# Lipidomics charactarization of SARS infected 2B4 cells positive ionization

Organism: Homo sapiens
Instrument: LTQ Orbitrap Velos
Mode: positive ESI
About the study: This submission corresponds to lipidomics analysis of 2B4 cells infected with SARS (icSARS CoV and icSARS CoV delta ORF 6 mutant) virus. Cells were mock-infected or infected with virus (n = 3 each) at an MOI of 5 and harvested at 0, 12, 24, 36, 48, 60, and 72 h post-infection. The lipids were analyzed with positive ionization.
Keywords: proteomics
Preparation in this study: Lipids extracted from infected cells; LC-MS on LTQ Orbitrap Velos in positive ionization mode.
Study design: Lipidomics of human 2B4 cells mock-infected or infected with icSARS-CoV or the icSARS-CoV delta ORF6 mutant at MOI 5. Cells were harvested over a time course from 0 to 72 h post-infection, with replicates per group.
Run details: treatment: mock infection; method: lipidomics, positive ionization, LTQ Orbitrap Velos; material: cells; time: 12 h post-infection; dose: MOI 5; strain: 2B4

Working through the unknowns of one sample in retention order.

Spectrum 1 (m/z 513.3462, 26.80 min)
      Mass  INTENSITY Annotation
  270.2780       0.02
  345.1600       0.02
  401.2222       0.21 C24H34O3P+
  457.2846       1.00 C28H42O3P+ loss of C4H8
  513.3471       0.13 C32H50O3P+ (precursor)
Which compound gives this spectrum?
Tentative composition C32H50O3P+. Estimated probability 0.72.
Ranked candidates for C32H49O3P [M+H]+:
CC(C)COp1oc2c(C(C)(C)C)cc(C(C)(C)C)cc2c2cc(C(C)(C)C)cc(C(C)(C)C)c2o1 (12%)
CCCCOp1oc2c(C(C)(C)C)cc(C(C)(C)C)cc2c2cc(C(C)(C)C)cc(C(C)(C)C)c2o1 (in silico) (8%)
CC(C)COp1oc2c(CC(C)C)cc(CC(C)C)cc2c2cc(CC(C)C)cc(CC(C)C)c2o1 (4%)
something else (76%)

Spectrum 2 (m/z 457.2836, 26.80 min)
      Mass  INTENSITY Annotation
  289.0977       0.06 C16H18O3P+
  345.1601       0.45 C20H26O3P+
  401.2223       1.00 C24H34O3P+ loss of C4H8
  457.2848       0.65 C28H42O3P+ (precursor)
Identity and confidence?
Likely formula C28H41O3P ([M+H]+, ion C28H42O3P+). Estimated probability 0.71.
Ranked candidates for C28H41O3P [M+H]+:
CC(C)(C)c1cc(C(C)(C)C)c2op(O)oc3c(C(C)(C)C)cc(C(C)(C)C)cc3c2c1 (27%)
something else (73%)

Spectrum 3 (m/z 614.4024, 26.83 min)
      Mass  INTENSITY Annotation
   91.0540       1.00    C7H7+
   95.0489       0.02
   95.0854       0.04
   97.0283       0.02
   97.1008       0.03
  105.0331       0.16   C7H5O+
  105.0692       0.03
  109.1006       0.03
  111.0436       0.14  C6H7O2+
  117.0691       0.01
  119.0845       0.01
  123.1162       0.02
  127.0387       0.01
  129.0540       0.22  C6H9O3+
  171.0800       0.04
  173.0963       0.01
  201.0905       0.03
  215.0699       0.02
  239.2357       0.04
  251.0900       0.02
  270.2773       0.02
  327.2872       0.02
  367.2830       0.01
  385.2927       0.08 C22H41O5+
Best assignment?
Likely formula C36H52O7 ([M+NH4]+, ion C36H56NO7+). Estimated probability 0.86.
Ranked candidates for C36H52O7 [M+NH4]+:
CCCCCCCCCCCCCCCC(=O)OCC(O)C1OC(c2ccccc2)OC2COC(c3ccccc3)OC21 (18%)
CC(C)CCCCCCCCCCCCC(=O)OCC(O)C1OC(c2ccccc2)OC2COC(c3ccccc3)OC21 (10%)
something else (72%)

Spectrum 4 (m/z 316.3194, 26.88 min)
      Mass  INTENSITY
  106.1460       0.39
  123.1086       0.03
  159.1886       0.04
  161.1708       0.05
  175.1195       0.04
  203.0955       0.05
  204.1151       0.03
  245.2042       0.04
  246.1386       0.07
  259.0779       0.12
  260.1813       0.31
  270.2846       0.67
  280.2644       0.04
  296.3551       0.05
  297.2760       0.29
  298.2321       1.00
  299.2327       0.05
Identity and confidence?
Tentative composition C19H42NO2+.

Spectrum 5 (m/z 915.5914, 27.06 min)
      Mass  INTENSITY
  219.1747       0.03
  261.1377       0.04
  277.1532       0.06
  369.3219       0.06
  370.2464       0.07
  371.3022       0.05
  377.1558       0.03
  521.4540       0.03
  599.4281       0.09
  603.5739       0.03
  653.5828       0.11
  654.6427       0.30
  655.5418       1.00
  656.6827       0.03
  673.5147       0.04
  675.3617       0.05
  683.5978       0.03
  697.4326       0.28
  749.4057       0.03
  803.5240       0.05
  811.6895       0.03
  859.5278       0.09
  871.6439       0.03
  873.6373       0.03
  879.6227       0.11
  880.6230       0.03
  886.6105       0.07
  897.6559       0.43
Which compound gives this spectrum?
Tentative composition C49H88O13P+. A better scan would help confirm this.

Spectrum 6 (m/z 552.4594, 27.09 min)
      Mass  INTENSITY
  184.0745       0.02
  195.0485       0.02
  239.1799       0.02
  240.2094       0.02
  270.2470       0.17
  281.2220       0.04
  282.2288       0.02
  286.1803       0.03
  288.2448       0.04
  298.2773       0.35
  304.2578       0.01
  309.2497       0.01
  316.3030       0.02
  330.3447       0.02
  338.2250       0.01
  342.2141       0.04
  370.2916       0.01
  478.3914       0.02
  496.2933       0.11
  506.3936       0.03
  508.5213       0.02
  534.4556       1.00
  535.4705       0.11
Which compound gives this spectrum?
Tentative composition C33H62NO5+. A better scan would help confirm this.

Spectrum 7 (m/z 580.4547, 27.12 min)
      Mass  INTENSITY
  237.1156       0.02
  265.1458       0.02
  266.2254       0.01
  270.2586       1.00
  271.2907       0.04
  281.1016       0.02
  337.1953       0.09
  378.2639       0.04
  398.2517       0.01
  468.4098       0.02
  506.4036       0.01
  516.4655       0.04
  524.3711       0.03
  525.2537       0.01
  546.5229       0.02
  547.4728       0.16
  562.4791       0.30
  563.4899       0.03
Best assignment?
Tentative composition C34H62NO6+. A better scan would help confirm this. Much of the strong signal is not assigned to this ion.

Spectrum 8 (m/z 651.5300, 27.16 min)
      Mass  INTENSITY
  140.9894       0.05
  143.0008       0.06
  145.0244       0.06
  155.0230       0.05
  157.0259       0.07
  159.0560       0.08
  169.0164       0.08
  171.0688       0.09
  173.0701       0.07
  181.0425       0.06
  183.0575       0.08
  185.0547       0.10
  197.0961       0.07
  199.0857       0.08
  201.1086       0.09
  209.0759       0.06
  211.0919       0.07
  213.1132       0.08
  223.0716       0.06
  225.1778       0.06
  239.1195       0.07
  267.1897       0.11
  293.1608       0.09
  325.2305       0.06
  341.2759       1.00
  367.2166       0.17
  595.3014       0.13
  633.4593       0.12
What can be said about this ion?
Ion formula C43H71O4+; adduct and structure open. A better scan would help confirm this. Much of the strong signal is not assigned to this ion.

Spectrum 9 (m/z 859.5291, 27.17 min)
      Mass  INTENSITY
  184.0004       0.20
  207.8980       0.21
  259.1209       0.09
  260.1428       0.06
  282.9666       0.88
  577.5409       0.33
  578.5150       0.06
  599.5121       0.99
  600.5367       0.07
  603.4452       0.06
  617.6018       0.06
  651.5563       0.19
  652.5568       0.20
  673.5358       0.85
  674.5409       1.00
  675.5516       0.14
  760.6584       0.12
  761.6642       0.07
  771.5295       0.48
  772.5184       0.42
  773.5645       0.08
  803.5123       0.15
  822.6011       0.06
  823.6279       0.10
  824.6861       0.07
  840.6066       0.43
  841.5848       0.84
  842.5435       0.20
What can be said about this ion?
Tentative composition C45H80O13P+. A better scan would help confirm this.

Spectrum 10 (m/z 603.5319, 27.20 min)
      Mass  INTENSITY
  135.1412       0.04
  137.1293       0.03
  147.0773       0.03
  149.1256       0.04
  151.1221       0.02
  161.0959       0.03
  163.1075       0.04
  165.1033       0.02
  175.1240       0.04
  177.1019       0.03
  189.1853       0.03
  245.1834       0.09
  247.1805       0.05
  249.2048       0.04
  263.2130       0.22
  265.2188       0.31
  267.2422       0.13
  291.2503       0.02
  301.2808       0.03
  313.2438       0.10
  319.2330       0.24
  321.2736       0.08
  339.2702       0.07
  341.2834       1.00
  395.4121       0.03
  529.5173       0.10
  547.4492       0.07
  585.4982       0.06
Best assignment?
Tentative composition C39H71O4+. A better scan would help confirm this. Much of the strong signal is not assigned to this ion.

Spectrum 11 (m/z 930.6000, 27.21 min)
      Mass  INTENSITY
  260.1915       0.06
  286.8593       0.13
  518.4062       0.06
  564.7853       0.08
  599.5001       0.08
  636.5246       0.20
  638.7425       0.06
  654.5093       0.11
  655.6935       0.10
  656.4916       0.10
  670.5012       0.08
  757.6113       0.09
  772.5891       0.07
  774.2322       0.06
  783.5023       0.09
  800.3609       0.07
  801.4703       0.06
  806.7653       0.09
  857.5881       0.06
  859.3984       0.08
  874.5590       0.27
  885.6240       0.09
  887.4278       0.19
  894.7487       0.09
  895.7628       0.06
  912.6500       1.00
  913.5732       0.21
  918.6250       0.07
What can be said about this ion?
Tentative composition C49H89NO13P+. A better scan would help confirm this.

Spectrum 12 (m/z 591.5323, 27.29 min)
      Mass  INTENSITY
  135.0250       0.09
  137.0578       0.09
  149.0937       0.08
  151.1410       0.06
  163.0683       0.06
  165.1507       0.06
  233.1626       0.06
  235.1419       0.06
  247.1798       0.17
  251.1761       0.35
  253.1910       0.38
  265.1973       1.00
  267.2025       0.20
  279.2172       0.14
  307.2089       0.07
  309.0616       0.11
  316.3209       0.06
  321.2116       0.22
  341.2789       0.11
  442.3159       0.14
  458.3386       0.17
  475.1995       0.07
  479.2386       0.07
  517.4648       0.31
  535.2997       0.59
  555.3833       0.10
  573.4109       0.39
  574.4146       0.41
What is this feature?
Ion formula C38H71O4+; adduct and structure open. A better scan would help confirm this.

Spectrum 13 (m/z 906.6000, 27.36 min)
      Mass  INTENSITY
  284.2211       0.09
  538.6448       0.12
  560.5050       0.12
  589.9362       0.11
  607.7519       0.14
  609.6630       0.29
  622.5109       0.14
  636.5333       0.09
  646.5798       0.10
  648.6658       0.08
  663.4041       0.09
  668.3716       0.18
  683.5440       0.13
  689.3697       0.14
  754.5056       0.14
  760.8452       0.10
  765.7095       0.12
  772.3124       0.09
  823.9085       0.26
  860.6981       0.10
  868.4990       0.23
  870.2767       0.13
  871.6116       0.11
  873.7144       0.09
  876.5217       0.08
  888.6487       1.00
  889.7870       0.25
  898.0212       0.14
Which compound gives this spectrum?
Tentative composition C47H89NO13P+. Another ion of the same compound would help confirm this. Much of the strong signal is not assigned to this ion.

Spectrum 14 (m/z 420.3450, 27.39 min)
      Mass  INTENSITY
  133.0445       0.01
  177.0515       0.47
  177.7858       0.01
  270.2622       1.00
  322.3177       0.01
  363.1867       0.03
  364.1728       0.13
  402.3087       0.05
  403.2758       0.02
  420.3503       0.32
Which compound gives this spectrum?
Tentative composition C26H46NO3+. A better scan would help confirm this. Much of the strong signal is not assigned to this ion.

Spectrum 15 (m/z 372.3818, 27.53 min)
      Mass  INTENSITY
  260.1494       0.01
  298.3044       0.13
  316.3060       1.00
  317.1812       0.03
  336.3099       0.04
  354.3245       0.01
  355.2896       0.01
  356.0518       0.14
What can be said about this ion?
Tentative composition C23H50NO2+. A better scan would help confirm this. Much of the strong signal is not assigned to this ion.

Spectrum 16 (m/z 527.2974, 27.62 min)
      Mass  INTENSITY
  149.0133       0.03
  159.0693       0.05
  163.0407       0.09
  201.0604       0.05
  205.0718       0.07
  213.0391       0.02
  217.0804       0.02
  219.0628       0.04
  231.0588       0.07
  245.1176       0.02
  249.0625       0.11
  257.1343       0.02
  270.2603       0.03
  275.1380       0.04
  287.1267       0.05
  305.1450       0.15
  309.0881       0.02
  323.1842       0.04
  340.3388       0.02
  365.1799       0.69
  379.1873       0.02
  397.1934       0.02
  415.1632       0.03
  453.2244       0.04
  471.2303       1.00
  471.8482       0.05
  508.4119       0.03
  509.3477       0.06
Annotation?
Tentative composition C31H43O7+. A better scan would help confirm this. Much of the strong signal is not assigned to this ion.

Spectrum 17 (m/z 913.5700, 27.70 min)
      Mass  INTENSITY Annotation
  259.2009       0.01
  282.9368       0.26
  283.9510       0.07
  284.9630       0.05
  295.1540       0.02
  341.3072       0.03
  369.2054       0.06 C23H29O4+
  629.4835       0.03
  630.5952       0.05
  631.5566       0.13
  639.5316       0.01
  651.5425       0.11 C38H77NaO4P+
  652.5657       0.15
  653.5265       1.00
  654.4066       0.02
  671.5969       0.04
  857.6193       0.02
  895.5450       0.07
What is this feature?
Likely formula C47H87O13P ([M+Na]+, ion C47H87NaO13P+). A better scan would help confirm this. Estimated probability 0.76.

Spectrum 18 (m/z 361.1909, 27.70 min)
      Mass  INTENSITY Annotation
   91.0540       0.01
  249.0666       1.00 C13H14O3P+
  268.2990       0.01
  305.1292       0.89 C17H22O3P+ loss of C4H8
  361.1910       0.25 C21H30O3P+ (precursor)
What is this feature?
Tentative composition C21H30O3P+. Estimated probability 0.63.
Ranked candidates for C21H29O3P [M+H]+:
CC(C)(C)c1ccc(OP(C)(=O)Oc2ccc(C(C)(C)C)cc2)cc1 (19%)
CC(C)(C)c1ccccc1OP(C)(=O)Oc1ccccc1C(C)(C)C (in silico) (3%)
something else (78%)

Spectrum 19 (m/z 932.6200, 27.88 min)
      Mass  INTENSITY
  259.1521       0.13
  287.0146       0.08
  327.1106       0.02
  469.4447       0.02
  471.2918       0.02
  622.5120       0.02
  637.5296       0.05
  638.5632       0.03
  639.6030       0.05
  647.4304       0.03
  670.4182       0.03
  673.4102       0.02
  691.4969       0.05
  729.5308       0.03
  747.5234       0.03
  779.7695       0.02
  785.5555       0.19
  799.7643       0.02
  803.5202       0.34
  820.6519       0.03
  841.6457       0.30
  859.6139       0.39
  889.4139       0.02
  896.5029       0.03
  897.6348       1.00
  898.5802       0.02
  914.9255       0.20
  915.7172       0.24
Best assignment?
Tentative composition C49H91NO13P+. A better scan would help confirm this. Much of the strong signal is not assigned to this ion.
